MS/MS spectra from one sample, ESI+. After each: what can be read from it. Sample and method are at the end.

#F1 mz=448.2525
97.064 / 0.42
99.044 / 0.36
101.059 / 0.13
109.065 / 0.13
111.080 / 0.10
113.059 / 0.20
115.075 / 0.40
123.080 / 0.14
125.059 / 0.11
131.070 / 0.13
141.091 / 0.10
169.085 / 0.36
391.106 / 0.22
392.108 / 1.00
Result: Small ions: 141.091 C8H13O2+, 131.070 C6H11O3+, 125.059 C7H9O2+, 123.080 C8H11O+, 115.075 C6H11O2+, 113.059 C6H9O2+, 111.080 C7H11O+, 109.065 C7H9O+, 101.059 C5H9O2+, 99.044 C5H7O2+, 97.064 C6H9O+. RT = 4.3 min

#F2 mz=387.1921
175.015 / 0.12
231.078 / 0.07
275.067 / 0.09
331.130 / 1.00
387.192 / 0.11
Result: Ion formula probably C22H23N6O+. Possibly formed in the source. Confidence 0.72. RT = 4.7 min.
Annotated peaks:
387.192 = C22H23N6O+ (precursor)
331.130 = C18H15N6O+ (loss of C4H8)

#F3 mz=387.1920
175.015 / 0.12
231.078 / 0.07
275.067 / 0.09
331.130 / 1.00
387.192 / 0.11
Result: Neutral losses: C4H8 to 331.130. Tentative formulas, best first: C19H32O6P+ (score 0.58, explains 100%); C24H28NaO3+ (score 0.08, explains 100%). Assuming C19H32O6P+: peaks explained: 331.130 C15H24O6P+, 275.067 C11H16O6P+, 231.078 C10H16O4P+, 175.015 C6H8O4P+. RT = 4.4 min

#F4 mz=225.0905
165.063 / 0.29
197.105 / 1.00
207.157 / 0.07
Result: Composition C15H13O2+; not identified further. This scan alone may not settle the call. Much of the strong signal is not assigned to this ion. RT = 4.4 min

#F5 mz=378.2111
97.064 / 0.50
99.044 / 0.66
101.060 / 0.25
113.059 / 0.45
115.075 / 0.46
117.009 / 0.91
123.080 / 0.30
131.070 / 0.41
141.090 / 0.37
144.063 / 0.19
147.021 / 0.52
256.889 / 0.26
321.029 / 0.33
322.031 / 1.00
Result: Ion formula probably C17H32NO8+. This scan alone may not settle the call. Confidence 0.81. RT = 4.4 min.
Annotated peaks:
141.090 = C8H13O2+
131.070 = C6H11O3+
123.080 = C8H11O+
115.075 = C6H11O2+
113.059 = C6H9O2+
101.060 = C5H9O2+
99.044 = C5H7O2+
97.064 = C6H9O+

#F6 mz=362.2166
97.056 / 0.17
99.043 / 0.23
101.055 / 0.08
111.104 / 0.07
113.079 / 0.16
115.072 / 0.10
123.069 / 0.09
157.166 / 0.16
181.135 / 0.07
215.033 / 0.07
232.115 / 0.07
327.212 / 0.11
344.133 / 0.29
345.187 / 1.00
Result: Composition C17H32NO7+; not identified further. This scan alone may not settle the call. RT = 4.8 min

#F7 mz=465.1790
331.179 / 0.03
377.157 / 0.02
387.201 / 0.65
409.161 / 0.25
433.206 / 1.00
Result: Tentative formulas, best first: C21H29N4O6S+ (score 0.22, explains 81%). RT = 4.5 min

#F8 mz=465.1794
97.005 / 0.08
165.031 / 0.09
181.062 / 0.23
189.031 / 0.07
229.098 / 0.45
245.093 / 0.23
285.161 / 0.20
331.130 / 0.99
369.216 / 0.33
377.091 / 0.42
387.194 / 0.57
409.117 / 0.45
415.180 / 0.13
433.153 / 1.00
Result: Neutral losses: CH4O to 433.153, C4H8 to 409.117. RT = 4.7 min

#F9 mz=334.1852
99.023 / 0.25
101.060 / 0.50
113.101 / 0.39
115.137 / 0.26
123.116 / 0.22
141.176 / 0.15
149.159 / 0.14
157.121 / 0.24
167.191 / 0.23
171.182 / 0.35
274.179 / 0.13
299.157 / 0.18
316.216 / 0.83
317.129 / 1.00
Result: Composition C15H28NO7+; not identified further. This scan alone may not settle the call. Much of the strong signal is not assigned to this ion. RT = 4.8 min

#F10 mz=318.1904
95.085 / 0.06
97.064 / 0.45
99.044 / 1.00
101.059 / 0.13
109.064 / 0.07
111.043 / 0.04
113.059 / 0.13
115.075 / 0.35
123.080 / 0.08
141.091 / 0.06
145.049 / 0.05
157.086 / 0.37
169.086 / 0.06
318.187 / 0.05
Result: Ion C15H28NO6+, likely [M+NH4]+ of C15H24O6; structure open. Confidence 0.87. RT = 4.1 min.
Annotated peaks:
318.187 = C15H28NO6+ (precursor)
169.086 = C9H13O3+ (loss of C6H15NO3)
157.086 = C8H13O3+ (loss of C7H15NO3)
145.049 = C6H9O4+ (loss of C9H19NO2)
141.091 = C8H13O2+ (loss of C7H15NO4)
123.080 = C8H11O+ (loss of C7H17NO5)
115.075 = C6H11O2+
113.059 = C6H9O2+
111.043 = C6H7O2+
109.064 = C7H9O+
101.059 = C5H9O2+
99.044 = C5H7O2+
97.064 = C6H9O+
95.085 = C7H11+
Structure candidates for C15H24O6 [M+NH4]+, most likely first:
CC=COC1C(C2COC(C)(C)O2)OC2OC(C)(C)OC21, p=11%
none of these, p=89%

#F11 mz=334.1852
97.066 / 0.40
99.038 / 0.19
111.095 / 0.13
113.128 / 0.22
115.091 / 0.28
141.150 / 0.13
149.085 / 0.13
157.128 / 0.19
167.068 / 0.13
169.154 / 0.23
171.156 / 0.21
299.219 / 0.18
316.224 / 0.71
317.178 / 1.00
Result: Composition C15H28NO7+; not identified further. This scan alone may not settle the call. Much of the strong signal is not assigned to this ion. RT = 4.2 min

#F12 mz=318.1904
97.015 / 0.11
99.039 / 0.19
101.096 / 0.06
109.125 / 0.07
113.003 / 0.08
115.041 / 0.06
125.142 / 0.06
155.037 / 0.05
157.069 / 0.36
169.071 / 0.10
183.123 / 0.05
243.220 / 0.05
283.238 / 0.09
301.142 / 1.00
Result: Composition C15H28NO6+; not identified further. This scan alone may not settle the call. Much of the strong signal is not assigned to this ion. RT = 4.1 min

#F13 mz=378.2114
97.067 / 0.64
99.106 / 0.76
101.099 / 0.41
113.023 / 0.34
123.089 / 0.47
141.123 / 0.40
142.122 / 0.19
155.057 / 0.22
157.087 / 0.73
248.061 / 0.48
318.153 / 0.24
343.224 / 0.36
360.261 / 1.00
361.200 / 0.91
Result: Ion formula probably C17H32NO8+. This scan alone may not settle the call. Much of the strong signal is not assigned to this ion. RT = 4.7 min

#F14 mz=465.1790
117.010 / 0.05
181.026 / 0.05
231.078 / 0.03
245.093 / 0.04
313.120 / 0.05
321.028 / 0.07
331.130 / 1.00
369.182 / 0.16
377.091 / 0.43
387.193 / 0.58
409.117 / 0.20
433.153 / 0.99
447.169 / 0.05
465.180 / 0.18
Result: Neutral losses: CH4O to 433.153, C4H8 to 409.117. Tentative formulas, best first: C20H35O8P2+ (score 0.77, explains 100%). Top candidate: [M+H]+ of C20H34O8P2. Assuming C20H35O8P2+: fragment formulas: 447.169 C20H33O7P2+, 433.153 C19H31O7P2+, 409.117 C16H27O8P2+, 377.091 C15H23O7P2+, 369.182 C19H30O5P+, 321.028 C11H15O7P2+, 313.120 C15H22O5P+, 181.026 C5H10O5P+. RT = 4.3 min

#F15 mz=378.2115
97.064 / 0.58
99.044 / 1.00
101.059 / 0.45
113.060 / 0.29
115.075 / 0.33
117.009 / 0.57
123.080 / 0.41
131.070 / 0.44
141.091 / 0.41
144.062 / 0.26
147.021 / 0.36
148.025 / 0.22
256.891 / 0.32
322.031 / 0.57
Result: Ion formula probably C17H32NO8+. This scan alone may not settle the call. Confidence 0.79. RT = 4.3 min.
Annotated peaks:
148.025 = C4H6NO5+
141.091 = C8H13O2+
131.070 = C6H11O3+
123.080 = C8H11O+
115.075 = C6H11O2+
113.060 = C6H9O2+
101.059 = C5H9O2+
99.044 = C5H7O2+
97.064 = C6H9O+

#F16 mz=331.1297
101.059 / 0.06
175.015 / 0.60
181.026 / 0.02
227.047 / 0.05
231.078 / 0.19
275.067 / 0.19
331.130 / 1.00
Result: Ion formula probably C15H24O6P+. Confidence 0.50. RT = 4.7 min.
Annotated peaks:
331.130 = C15H24O6P+ (precursor)
275.067 = C11H16O6P+ (loss of C4H8)
231.078 = C10H16O4P+ (loss of C5H8O2)
227.047 = C10H12O4P+ (loss of C5H12O2)
175.015 = C6H8O4P+ (loss of C9H16O2)
101.059 = C5H9O2+
Structure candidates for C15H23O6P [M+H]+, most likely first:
CCCCOP(=O)(OCC1(CO)COC1)Oc1ccccc1 (in silico), p=15%
none of these, p=85%

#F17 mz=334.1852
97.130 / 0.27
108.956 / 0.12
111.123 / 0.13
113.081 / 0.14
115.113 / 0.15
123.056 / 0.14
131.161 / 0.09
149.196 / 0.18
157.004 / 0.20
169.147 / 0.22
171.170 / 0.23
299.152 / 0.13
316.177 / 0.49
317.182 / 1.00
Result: Ion formula probably C15H28NO7+. This scan alone may not settle the call. RT = 4.4 min

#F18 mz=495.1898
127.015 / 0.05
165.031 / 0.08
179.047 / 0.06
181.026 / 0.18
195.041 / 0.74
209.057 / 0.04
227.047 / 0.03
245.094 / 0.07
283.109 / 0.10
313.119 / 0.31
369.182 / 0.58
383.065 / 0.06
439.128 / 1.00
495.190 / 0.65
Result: Neutral losses: C4H8 to 439.128. Tentative formulas, best first: C21H37O9P2+ (score 0.59, explains 100%). Top candidate: [M+H]+ of C21H36O9P2. Assuming C21H37O9P2+: fragment formulas: 439.128 C17H29O9P2+, 383.065 C13H21O9P2+, 369.182 C19H30O5P+, 313.119 C15H22O5P+, 283.109 C14H20O4P+, 245.094 C11H18O4P+, 209.057 C7H14O5P+, 195.041 C6H12O5P+, 181.026 C5H10O5P+, 179.047 C6H12O4P+, 165.031 C5H10O4P+, 127.015 C2H8O4P+. RT = 4.5 min

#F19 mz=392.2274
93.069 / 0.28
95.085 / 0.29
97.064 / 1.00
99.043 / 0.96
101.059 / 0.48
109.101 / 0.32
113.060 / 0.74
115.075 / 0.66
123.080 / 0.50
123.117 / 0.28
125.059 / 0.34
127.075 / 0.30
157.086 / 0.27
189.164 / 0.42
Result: Ion formula probably C18H34NO8+. Confidence 0.64. RT = 4.2 min.
Annotated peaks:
189.164 = C14H21+
157.086 = C8H13O3+
127.075 = C7H11O2+
125.059 = C7H9O2+
123.117 = C9H15+
123.080 = C8H11O+
115.075 = C6H11O2+
113.060 = C6H9O2+
109.101 = C8H13+
101.059 = C5H9O2+
99.043 = C5H7O2+
97.064 = C6H9O+
95.085 = C7H11+
93.069 = C7H9+

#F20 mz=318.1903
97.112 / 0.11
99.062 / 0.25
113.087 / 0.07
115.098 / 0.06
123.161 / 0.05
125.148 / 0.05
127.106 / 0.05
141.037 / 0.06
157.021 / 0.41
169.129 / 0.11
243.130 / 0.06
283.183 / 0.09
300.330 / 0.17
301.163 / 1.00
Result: Composition C15H28NO6+; not identified further. This scan alone may not settle the call. RT = 4.7 min

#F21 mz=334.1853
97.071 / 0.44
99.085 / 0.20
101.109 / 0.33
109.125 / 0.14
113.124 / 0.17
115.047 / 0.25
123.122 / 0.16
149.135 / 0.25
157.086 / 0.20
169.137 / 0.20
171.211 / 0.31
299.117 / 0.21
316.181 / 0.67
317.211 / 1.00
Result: Composition C15H28NO7+; not identified further. This scan alone may not settle the call. Much of the strong signal is not assigned to this ion. RT = 4.6 min

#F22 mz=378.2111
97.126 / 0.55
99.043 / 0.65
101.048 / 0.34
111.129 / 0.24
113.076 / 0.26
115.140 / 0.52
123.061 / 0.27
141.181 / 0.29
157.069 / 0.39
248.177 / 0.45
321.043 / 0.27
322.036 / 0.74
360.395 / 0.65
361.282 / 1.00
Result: Ion formula probably C17H32NO8+. This scan alone may not settle the call. RT = 4.4 min

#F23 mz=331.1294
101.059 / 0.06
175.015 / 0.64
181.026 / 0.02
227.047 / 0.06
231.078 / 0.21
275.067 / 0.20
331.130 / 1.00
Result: Ion formula probably C15H24O6P+. Confidence 0.50. RT = 4.6 min.
Annotated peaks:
331.130 = C15H24O6P+ (precursor)
275.067 = C11H16O6P+ (loss of C4H8)
231.078 = C10H16O4P+ (loss of C5H8O2)
227.047 = C10H12O4P+ (loss of C5H12O2)
175.015 = C6H8O4P+ (loss of C9H16O2)
101.059 = C5H9O2+
Structure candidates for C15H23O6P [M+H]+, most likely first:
CCCCOP(=O)(OCC1(CO)COC1)Oc1ccccc1 (in silico), p=15%
none of these, p=85%

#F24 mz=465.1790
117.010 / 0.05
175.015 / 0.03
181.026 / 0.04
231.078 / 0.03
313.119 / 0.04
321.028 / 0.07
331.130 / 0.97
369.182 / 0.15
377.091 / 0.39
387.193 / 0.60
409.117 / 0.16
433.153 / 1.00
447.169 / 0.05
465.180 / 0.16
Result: Neutral losses: CH4O to 433.153, C4H8 to 409.117. Tentative formulas, best first: C20H35O8P2+ (score 0.78, explains 100%). Top candidate: [M+H]+ of C20H34O8P2. Assuming C20H35O8P2+: peaks explained: 447.169 C20H33O7P2+, 433.153 C19H31O7P2+, 409.117 C16H27O8P2+, 377.091 C15H23O7P2+, 369.182 C19H30O5P+, 321.028 C11H15O7P2+, 313.119 C15H22O5P+, 181.026 C5H10O5P+. RT = 4.5 min

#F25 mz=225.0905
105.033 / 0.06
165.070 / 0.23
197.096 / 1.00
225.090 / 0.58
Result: [M+H-H2O]+ of C15H14O3; best candidate, uncertain: methyl 2-hydroxy-2,2-diphenylacetate, COC(=O)C(O)(c1ccccc1)c1ccccc1. Confidence 0.69. RT = 4.5 min.
Annotated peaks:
225.090 = C15H13O2+ (precursor)
197.096 = C14H13O+ (loss of CO)
165.070 = C13H9+ (loss of C2H4O2)
105.033 = C7H5O+ (loss of C8H8O)
Structure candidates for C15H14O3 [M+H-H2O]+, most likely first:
methyl 2-hydroxy-2,2-diphenylacetate, COC(=O)C(O)(c1ccccc1)c1ccccc1, p=69%
none of these, p=31%

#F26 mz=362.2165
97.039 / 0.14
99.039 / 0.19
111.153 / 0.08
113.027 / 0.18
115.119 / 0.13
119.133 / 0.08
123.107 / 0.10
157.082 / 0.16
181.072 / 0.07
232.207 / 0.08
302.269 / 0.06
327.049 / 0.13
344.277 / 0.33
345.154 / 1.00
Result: Composition C17H32NO7+; not identified further. This scan alone may not settle the call. Much of the strong signal is not assigned to this ion. RT = 4.1 min

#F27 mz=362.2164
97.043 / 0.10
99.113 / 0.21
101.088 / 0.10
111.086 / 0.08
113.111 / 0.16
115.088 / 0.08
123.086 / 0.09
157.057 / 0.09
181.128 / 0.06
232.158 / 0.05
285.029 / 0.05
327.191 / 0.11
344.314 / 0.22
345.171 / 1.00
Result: Composition C17H32NO7+; not identified further. This scan alone may not settle the call. Much of the strong signal is not assigned to this ion. RT = 4.4 min

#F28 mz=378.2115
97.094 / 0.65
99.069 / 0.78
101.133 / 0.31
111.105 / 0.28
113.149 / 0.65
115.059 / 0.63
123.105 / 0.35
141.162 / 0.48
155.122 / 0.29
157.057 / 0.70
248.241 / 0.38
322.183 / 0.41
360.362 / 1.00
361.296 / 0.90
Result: Ion formula probably C17H32NO8+. This scan alone may not settle the call. RT = 4.3 min

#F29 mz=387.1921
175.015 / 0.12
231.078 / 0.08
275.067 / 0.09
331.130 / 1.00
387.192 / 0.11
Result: Neutral losses: C4H8 to 331.130. Tentative formulas, best first: C19H32O6P+ (score 0.50, explains 100%). Top candidate: [M+H]+ of C19H31O6P. Assuming C19H32O6P+: assigned ions: 331.130 C15H24O6P+, 275.067 C11H16O6P+, 231.078 C10H16O4P+, 175.015 C6H8O4P+. RT = 4.5 min

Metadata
Species: Homo sapiens
Instrument: LTQ Velos ETD
Material: blood plasma
Clinical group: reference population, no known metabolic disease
Method: LC-MS/MS lipidomics positive mode
Dataset: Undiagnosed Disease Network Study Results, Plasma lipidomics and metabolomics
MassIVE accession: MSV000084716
